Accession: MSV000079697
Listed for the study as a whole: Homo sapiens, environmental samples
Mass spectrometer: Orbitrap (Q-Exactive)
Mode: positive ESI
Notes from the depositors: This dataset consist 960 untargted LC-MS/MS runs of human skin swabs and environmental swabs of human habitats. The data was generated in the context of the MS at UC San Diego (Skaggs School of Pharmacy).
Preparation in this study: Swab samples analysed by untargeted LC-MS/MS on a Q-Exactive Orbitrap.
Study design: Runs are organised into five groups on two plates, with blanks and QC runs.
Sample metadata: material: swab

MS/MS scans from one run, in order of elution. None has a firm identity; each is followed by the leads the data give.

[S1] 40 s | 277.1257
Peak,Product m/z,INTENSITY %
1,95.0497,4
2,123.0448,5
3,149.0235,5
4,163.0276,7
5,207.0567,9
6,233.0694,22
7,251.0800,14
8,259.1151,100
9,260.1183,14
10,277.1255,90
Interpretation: Precursor loses H2O to 259.1151. Tentative formulas, best first: C16H21O2S+, score 0.12. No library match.

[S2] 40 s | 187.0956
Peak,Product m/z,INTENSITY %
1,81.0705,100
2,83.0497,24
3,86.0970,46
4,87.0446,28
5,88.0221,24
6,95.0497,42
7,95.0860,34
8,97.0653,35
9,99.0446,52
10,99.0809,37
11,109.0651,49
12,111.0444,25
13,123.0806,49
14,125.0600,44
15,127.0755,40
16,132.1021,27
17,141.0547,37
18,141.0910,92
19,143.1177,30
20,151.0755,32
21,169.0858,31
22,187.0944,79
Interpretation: Precursor loses CH2O2 to 141.0910, C2H6O to 141.0547, C2H4O2 to 127.0755, CH2O2 + H2O to 123.0806. Fragments with one fitting formula: 141.0910 C8H13O2+, 141.0547 C7H9O3+, 127.0755 C7H11O2+, 125.0600 C7H9O2+, 123.0806 C8H11O+, 111.0444 C6H7O2+, 109.0651 C7H9O+, 99.0809 C6H11O+, 99.0446 C5H7O2+, 97.0653 C6H9O+, 95.0860 C7H11+, 95.0497 C6H7O+, 87.0446 C4H7O2+, 83.0497 C5H7O+, 81.0705 C6H9+. No confident formula. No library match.

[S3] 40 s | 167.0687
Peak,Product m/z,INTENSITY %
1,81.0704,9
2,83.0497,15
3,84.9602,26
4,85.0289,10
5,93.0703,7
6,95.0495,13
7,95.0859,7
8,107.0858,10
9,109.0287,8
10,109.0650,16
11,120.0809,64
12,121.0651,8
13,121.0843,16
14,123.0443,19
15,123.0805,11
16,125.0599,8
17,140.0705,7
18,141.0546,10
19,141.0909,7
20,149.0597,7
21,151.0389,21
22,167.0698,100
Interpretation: Fragments with one fitting formula: 141.0546 C7H9O3+, 125.0599 C7H9O2+, 123.0805 C8H11O+, 123.0443 C7H7O2+, 121.0651 C8H9O+, 109.0650 C7H9O+, 109.0287 C6H5O2+, 107.0858 C8H11+, 95.0859 C7H11+, 95.0495 C6H7O+, 93.0703 C7H9+, 85.0289 C4H5O2+, 83.0497 C5H7O+, 81.0704 C6H9+. No confident formula. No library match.

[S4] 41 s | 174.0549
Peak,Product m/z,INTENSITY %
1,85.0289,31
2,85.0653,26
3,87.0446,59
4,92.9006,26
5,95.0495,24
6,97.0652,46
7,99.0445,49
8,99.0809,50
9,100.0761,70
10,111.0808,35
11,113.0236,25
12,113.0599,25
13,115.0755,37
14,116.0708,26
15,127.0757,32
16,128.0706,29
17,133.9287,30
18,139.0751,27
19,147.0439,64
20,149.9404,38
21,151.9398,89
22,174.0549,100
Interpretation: Tentative composition C10H8NO2+. Another ion of the same compound would help confirm this.

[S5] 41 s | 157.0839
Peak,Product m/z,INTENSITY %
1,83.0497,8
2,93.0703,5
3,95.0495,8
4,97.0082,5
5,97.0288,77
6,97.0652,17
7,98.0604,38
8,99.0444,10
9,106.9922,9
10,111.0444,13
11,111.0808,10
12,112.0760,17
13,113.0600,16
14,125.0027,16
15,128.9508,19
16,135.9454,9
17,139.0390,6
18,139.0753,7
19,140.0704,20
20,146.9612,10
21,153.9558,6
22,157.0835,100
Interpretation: Tentative composition C6H14NaO3+. This spectrum alone may not be enough to confirm it. Some main peaks are unassigned, so the spectrum may be mixed.

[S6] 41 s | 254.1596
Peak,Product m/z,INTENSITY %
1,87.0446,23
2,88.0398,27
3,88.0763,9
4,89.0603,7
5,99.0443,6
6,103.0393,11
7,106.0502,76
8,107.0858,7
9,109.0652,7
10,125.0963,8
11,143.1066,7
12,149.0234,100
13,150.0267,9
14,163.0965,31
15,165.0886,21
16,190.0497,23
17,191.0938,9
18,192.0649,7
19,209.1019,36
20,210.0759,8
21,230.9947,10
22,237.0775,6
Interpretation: Ion formula C10H24NO6+; adduct and structure open. This scan alone may not settle the call. Estimated probability 0.95.
Peak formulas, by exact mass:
- 87.0446 C4H7O2+ (loss of C6H17NO4)
- 89.0603 C4H9O2+ (loss of C6H15NO4)
- 99.0443 C5H7O2+ (loss of C5H17NO4)
- 103.0393 C4H7O3+ (loss of C6H17NO3)
- 107.0858 C8H11+ (loss of C2H13NO6)
- 109.0652 C7H9O+ (loss of C3H15NO5)
- 125.0963 C8H13O+ (loss of C2H11NO5)
- 143.1066 C8H15O2+ (loss of C2H9NO4)
- 163.0965 C7H15O4+ (loss of C3H9NO2)
- 209.1019 C8H17O6+ (loss of C2H7N)

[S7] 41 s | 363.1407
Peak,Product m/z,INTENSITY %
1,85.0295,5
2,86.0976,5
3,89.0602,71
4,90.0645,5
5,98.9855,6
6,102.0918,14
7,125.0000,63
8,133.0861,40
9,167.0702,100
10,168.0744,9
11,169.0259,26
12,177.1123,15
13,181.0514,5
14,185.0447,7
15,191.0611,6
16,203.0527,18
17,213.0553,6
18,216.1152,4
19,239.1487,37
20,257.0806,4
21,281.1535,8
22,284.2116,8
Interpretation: Ion C12H28O10P+, likely [M+H]+ of C12H27O10P; structure open. Class: Organic phosphoric acids and derivatives. Estimated probability 0.82.
Peak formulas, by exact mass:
- 89.0602 C4H9O2+
- 125.0000 C2H6O4P+
- 133.0861 C6H13O3+
- 167.0702 C9H11O3+ (loss of C3H17O7P)
- 169.0259 C4H10O5P+ (loss of C8H18O5)
- 177.1123 C8H17O4+ (loss of C4H11O6P)
- 185.0447 C8H9O5+ (loss of C4H19O5P)
- 239.1487 C10H23O6+ (loss of C2H5O4P)
Structure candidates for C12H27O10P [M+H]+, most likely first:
- 0.45 hexaethylene glycol monophosphate, O=P(O)(O)OCCOCCOCCOCCOCCOCCO
- 0.04 bis[2-[2-(2-hydroxyethoxy)ethoxy]ethyl] hydrogen phosphate, O=P(O)(OCCOCCOCCO)OCCOCCOCCO
- 0.51 something else

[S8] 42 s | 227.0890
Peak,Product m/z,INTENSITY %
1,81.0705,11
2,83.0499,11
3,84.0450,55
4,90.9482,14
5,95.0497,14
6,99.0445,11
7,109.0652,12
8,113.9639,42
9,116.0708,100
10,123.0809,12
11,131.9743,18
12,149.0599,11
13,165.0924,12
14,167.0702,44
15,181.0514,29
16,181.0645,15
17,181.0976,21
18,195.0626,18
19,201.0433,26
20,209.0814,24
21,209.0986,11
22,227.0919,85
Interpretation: Precursor loses CH4O to 195.0626. Fragments with one fitting formula: 116.0708 C5H10NO2+, 99.0445 C5H7O2+, 84.0450 C4H6NO+, 83.0499 C5H7O+, 81.0705 C6H9+. No confident formula. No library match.

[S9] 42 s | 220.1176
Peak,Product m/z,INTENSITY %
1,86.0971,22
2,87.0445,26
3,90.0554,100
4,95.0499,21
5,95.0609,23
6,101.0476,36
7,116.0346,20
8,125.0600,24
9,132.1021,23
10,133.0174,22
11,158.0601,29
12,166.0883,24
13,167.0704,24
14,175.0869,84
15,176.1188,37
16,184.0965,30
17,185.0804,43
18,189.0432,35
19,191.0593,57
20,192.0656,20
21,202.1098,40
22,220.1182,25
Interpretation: Tentatively pantothenic acid, CC(C)(CO)C(O)C(=O)NCCC(=O)O (C9H17NO5, [M+H]+).

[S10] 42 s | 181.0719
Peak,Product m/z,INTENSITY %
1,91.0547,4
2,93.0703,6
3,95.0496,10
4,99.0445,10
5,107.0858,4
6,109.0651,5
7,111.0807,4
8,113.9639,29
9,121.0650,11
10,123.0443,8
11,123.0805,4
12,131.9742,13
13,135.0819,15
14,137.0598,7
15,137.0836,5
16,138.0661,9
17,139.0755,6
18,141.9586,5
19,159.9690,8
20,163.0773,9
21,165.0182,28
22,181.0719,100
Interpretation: Tentative composition C7H9N4O2+.

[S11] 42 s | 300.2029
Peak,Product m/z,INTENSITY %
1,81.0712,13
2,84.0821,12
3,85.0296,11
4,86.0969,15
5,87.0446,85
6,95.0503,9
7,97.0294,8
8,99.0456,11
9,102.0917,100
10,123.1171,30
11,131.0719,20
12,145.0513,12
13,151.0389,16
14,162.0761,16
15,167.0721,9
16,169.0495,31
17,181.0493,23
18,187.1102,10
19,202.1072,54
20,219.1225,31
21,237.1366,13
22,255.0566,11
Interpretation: Tentative composition C12H30NO7+. This spectrum alone may not be enough to confirm it. Estimated probability 0.70.
Peak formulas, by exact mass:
- 87.0446 C4H7O2+
- 97.0294 C5H5O2+
- 123.1171 C9H15+ (loss of C3H15NO7)
- 162.0761 C6H12NO4+ (loss of C6H18O3)
- 202.1072 C9H16NO4+ (loss of C3H14O3)
- 219.1225 C10H19O5+ (loss of C2H11NO2)

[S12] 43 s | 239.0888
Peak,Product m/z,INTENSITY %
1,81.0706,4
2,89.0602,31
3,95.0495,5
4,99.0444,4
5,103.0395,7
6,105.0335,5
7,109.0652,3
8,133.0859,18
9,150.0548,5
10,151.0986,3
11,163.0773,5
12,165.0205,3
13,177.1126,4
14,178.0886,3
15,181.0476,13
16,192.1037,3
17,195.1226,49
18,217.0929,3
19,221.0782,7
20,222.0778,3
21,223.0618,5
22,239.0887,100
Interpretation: Ion C10H16NaO5+, likely [M+Na]+ of C10H16O5; structure open. This scan alone may not settle the call. Estimated probability 0.81.
Peak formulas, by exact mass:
- 81.0706 C6H9+ (loss of C4H7NaO5)
- 89.0602 C4H9O2+ (loss of C6H7NaO3)
- 95.0495 C6H7O+ (loss of C4H9NaO4)
- 99.0444 C5H7O2+ (loss of C5H9NaO3)
- 103.0395 C4H7O3+ (loss of C6H9NaO2)
- 105.0335 C7H5O+ (loss of C3H11NaO4)
- 109.0652 C7H9O+ (loss of C3H7NaO4)
- 133.0859 C6H13O3+ (loss of C4H3NaO2)
- 181.0476 C7H10NaO4+ (loss of C3H6O)
- 221.0782 C10H14NaO4+ (loss of H2O)
- 239.0887 precursor

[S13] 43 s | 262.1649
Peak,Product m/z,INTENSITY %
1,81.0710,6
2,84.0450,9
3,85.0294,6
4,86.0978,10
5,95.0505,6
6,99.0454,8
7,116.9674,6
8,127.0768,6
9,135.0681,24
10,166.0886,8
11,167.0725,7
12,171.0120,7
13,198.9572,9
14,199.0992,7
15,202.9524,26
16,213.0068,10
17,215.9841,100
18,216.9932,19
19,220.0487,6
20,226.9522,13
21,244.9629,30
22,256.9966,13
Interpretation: Ion formula C12H24NO5+; adduct and structure open. This scan alone may not settle the call. Some main peaks are unassigned, so the spectrum may be mixed.

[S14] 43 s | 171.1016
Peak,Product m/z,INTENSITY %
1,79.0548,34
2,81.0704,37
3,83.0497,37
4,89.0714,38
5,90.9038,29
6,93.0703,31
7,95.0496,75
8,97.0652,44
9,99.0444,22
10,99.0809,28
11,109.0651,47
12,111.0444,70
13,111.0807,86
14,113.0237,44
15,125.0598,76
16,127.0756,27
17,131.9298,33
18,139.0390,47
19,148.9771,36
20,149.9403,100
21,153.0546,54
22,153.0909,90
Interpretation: Ion C9H15O3+, likely [M+H]+ of C9H14O3; structure open. Estimated probability 0.97.
Peak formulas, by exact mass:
- 79.0548 C6H7+ (loss of C3H8O3)
- 81.0704 C6H9+ (loss of C3H6O3)
- 83.0497 C5H7O+ (loss of C4H8O2)
- 93.0703 C7H9+ (loss of C2H6O3)
- 95.0496 C6H7O+ (loss of C3H8O2)
- 97.0652 C6H9O+ (loss of C3H6O2)
- 99.0444 C5H7O2+ (loss of C4H8O)
- 99.0809 C6H11O+ (loss of C3H4O2)
- 109.0651 C7H9O+ (loss of C2H6O2)
- 111.0444 C6H7O2+ (loss of C3H8O)
- 111.0807 C7H11O+ (loss of C2H4O2)
- 113.0237 C5H5O3+ (loss of C4H10)
- 125.0598 C7H9O2+ (loss of C2H6O)
- 127.0756 C7H11O2+ (loss of C2H4O)
- 153.0909 C9H13O2+ (loss of H2O)

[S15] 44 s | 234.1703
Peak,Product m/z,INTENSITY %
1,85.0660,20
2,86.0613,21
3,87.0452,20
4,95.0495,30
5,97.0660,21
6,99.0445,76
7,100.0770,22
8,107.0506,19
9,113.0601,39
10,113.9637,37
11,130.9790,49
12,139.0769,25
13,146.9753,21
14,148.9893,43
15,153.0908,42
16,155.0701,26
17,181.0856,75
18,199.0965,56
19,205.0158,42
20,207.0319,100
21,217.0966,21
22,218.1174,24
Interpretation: Ion C11H24NO4+, likely [M+NH4]+ of C11H20O4; structure open. Some main peaks are unassigned, so the spectrum may be mixed.

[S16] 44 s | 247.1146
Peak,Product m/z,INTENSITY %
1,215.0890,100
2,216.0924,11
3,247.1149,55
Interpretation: Tentative composition C9H20NaO6+. This scan alone may not settle the call. Estimated probability 0.77.
Peak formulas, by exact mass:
- 215.0890 C8H16NaO5+ (loss of CH4O)
- 247.1149 precursor

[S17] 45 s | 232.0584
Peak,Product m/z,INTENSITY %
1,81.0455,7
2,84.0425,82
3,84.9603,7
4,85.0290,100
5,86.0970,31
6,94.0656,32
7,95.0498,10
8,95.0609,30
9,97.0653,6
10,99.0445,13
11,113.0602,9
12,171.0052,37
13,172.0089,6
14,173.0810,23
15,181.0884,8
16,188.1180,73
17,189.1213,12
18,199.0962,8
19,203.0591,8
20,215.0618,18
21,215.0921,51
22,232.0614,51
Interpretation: Fragments with one fitting formula: 113.0602 C6H9O2+, 99.0445 C5H7O2+, 97.0653 C6H9O+, 95.0609 C5H7N2+, 95.0498 C6H7O+, 94.0656 C6H8N+, 85.0290 C4H5O2+. No confident formula. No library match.

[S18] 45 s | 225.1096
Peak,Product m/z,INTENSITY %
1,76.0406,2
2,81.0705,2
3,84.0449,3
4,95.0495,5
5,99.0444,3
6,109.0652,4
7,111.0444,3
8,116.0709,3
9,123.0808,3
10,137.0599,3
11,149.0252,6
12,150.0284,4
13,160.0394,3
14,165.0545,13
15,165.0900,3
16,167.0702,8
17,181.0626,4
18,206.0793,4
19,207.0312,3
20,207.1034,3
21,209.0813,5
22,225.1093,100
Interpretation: Tentative composition C10H18NaO4+. This scan alone may not settle the call.

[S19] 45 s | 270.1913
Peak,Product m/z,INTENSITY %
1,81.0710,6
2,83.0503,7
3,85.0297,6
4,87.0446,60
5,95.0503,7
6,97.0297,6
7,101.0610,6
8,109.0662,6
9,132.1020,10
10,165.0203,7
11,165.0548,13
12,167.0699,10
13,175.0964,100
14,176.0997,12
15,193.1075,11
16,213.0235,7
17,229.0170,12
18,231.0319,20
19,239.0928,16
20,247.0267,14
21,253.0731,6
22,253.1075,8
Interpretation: Ion C11H28NO6+, likely [M+NH4]+ of C11H24O6; structure open. This scan alone may not settle the call. Estimated probability 0.74.
Peak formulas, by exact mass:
- 87.0446 C4H7O2+ (loss of C7H21NO4)
- 175.0964 C8H15O4+ (loss of C3H13NO2)
- 193.1075 C8H17O5+ (loss of C3H11NO)

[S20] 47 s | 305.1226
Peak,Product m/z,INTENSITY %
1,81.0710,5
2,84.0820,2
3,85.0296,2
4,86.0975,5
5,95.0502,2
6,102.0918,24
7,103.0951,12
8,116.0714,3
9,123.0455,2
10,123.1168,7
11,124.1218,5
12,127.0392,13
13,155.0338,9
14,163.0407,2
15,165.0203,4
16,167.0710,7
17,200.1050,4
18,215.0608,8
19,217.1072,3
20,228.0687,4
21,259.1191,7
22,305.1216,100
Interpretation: Fragments with one fitting formula: 167.0710 C9H11O3+, 127.0392 C6H7O3+, 102.0918 C5H12NO+. No confident formula. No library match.

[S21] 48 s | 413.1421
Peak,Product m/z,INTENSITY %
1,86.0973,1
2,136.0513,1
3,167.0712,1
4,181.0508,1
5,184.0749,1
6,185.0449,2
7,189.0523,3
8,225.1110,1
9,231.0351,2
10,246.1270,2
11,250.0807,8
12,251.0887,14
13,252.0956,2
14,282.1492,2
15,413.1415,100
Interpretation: [M+Na]+ of C17H26O10; a weak lead is COc1cc(CC(O)CO)cc(OC)c1OC1OC(CO)C(O)C(O)C1O or something close to it. Estimated probability 0.66.
Peak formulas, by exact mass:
- 167.0712 C9H11O3+
- 185.0449 C8H9O5+
- 189.0523 C9H10NaO3+
- 231.0351 C5H11O10+ (loss of C12H15Na)
- 250.0807 C11H15NaO5+•
- 251.0887 C11H16NaO5+ (loss of C6H10O5)
- 413.1415 precursor
Structure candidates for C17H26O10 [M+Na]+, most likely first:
- 0.66 COc1cc(CC(O)CO)cc(OC)c1OC1OC(CO)C(O)C(O)C1O
- 0.34 something else

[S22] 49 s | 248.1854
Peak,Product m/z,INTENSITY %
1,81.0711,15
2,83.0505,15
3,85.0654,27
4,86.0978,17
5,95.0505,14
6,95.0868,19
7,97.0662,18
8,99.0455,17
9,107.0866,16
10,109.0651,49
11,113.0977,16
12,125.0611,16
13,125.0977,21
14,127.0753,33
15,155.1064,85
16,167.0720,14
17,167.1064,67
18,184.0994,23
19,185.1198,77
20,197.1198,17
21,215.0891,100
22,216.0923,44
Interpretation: Tentative composition C12H26NO4+. This scan alone may not settle the call.
